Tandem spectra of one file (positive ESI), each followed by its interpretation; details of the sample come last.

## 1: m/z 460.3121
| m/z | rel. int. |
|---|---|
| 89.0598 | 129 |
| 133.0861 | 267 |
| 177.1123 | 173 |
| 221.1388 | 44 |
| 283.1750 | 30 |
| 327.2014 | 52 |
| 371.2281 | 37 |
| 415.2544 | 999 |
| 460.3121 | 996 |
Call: Precursor loses C2H7N to 415.2544. Low-mass fragments fit 133.0861 C6H13O3+, 89.0598 C4H9O2+. Possible markers: 133.0861 (polyethylene glycol unit). No formula scored well. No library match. Retention 126 s.

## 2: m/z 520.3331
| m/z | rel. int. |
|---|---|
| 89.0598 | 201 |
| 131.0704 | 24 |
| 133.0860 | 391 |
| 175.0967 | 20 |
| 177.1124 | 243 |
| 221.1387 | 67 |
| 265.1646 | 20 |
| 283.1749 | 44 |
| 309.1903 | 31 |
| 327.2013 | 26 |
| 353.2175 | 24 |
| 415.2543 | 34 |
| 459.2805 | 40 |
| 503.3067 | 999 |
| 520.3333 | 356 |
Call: [M+NH4]+ of C22H46O12, probably undecaethylene glycol, OCCOCCOCCOCCOCCOCCOCCOCCOCCOCCOCCO. Likely class: Organooxygen compounds. Confidence 0.85. Retention 137 s.
Structure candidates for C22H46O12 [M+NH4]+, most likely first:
undecaethylene glycol, OCCOCCOCCOCCOCCOCCOCCOCCOCCOCCOCCO (0.85)
other (0.15)
Peak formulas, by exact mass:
89.0598 C4H9O2+
133.0860 C6H13O3+
177.1124 C8H17O4+
221.1387 C10H21O5+
283.1749 C12H27O7+
459.2805 C20H43O11+
503.3067 C22H47O12+
520.3333 C22H50NO12+ (precursor)

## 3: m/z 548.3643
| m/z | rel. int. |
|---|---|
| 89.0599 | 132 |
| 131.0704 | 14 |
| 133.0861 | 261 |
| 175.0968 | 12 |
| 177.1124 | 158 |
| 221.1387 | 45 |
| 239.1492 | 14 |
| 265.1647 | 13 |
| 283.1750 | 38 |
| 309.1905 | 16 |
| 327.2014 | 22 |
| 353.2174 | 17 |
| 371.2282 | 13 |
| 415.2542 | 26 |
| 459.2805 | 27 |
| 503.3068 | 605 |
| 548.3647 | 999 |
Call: Ion C24H54NO12+, likely [M+NH4]+ of C24H50O12; structure open. Likely class: Organooxygen compounds. Confidence 0.78. Retention 138 s.
Structure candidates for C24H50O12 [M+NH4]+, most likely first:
CCOCCOCCOCCOCCOCCOCCOCCOCCOCCOCCOCCO (in silico) (0.17)
other (0.83)
Peak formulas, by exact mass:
89.0599 C4H9O2+
133.0861 C6H13O3+
177.1124 C8H17O4+
221.1387 C10H21O5+
283.1750 C12H27O7+
415.2542 C18H39O10+
459.2805 C20H43O11+
503.3068 C22H47O12+
548.3647 C24H54NO12+ (precursor)

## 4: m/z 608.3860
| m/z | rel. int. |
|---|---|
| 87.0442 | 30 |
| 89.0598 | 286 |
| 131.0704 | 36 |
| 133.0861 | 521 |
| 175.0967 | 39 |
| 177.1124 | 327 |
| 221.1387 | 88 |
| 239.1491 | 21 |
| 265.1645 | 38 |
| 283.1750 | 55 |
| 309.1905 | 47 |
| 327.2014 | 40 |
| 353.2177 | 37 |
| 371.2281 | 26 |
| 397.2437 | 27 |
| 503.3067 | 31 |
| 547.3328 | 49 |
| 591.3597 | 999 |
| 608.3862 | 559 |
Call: [M+NH4]+ of C26H54O14, probably HO-PEG13-OH, OCCOCCOCCOCCOCCOCCOCCOCCOCCOCCOCCOCCOCCO. Likely class: Organooxygen compounds. Confidence 0.86. Retention 146 s.
Structure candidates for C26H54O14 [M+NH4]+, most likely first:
HO-PEG13-OH, OCCOCCOCCOCCOCCOCCOCCOCCOCCOCCOCCOCCOCCO (0.86)
other (0.14)
Peak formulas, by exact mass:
89.0598 C4H9O2+
133.0861 C6H13O3+
177.1124 C8H17O4+
221.1387 C10H21O5+
283.1750 C12H27O7+
309.1905 C14H29O7+
327.2014 C14H31O8+
547.3328 C24H51O13+
591.3597 C26H55O14+
608.3862 C26H58NO14+ (precursor)

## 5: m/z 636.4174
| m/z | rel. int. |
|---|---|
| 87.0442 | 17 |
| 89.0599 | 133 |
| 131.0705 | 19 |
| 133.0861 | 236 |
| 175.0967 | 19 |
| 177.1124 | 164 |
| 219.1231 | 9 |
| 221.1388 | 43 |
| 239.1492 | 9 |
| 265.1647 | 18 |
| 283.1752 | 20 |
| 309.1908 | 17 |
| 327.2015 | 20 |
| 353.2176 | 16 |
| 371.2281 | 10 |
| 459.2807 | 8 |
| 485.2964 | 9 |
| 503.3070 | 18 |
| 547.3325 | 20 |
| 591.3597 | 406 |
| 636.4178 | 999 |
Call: Ion C28H62NO14+, likely [M+NH4]+ of C28H58O14; structure open. Confidence 0.74. Retention 147 s.
Structure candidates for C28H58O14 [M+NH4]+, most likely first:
CCOCCOCCOCCOCCOCCOCCOCCOCCOCCOCCOCCOCCOCCO (0.44)
other (0.56)
Peak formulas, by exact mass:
87.0442 C4H7O2+
89.0599 C4H9O2+
131.0705 C6H11O3+
133.0861 C6H13O3+
175.0967 C8H15O4+
177.1124 C8H17O4+
221.1388 C10H21O5+
265.1647 C12H25O6+
283.1752 C12H27O7+
309.1908 C14H29O7+
327.2015 C14H31O8+
503.3070 C22H47O12+
547.3325 C24H51O13+
591.3597 C26H55O14+
636.4178 C28H62NO14+ (precursor)

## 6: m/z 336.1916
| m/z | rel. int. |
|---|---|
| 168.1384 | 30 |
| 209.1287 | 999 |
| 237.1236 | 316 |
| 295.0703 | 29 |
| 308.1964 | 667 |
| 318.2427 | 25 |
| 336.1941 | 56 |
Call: Ion formula probably C17H26N3O4+. Confidence 0.89. Retention 214 s.
Peak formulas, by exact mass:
209.1287 C11H17N2O2+
237.1236 C12H17N2O3+
308.1964 C16H26N3O3+
336.1941 C17H26N3O4+ (precursor)

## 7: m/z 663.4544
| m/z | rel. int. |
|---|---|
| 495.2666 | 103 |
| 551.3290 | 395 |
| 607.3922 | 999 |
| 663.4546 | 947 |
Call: [M+H]+ of C42H63O4P; probably Tris(2,4-di-tert-butylphenyl)phosphate, CC(C)(C)c1ccc(OP(=O)(Oc2ccc(C(C)(C)C)cc2C(C)(C)C)Oc2ccc(C(C)(C)C)cc2C(C)(C)C)c(C(C)(C)C)c1 or a near isomer. Likely class: Organic phosphoric acids and derivatives. Confidence 0.78. Retention 456 s.
Structure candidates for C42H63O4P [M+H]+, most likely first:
Tris(2,4-di-tert-butylphenyl)phosphate, CC(C)(C)c1ccc(OP(=O)(Oc2ccc(C(C)(C)C)cc2C(C)(C)C)Oc2ccc(C(C)(C)C)cc2C(C)(C)C)c(C(C)(C)C)c1 (0.39)
other (0.61)
Peak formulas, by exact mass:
495.2666 C30H40O4P+
551.3290 C34H48O4P+
607.3922 C38H56O4P+
663.4546 C42H64O4P+ (precursor)

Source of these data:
Sample origin: Methylobacter tundripaludum
Instrument: Q-Exactive
Preparation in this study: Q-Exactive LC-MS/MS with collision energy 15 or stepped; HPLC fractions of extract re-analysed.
Method: collision energy 15
Title: Methylobacter Natural Product Discovery
